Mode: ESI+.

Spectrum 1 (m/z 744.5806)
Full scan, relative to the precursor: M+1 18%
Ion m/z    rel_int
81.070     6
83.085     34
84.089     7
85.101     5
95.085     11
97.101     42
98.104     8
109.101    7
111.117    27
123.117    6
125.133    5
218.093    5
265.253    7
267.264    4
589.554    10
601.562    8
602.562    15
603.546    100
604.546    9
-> Ion formula probably C42H81NO7P+. Observed at 15.2 min. CE 30.

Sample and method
Instrument: Thermo Orbitrap ID-X Tribrid
Sample: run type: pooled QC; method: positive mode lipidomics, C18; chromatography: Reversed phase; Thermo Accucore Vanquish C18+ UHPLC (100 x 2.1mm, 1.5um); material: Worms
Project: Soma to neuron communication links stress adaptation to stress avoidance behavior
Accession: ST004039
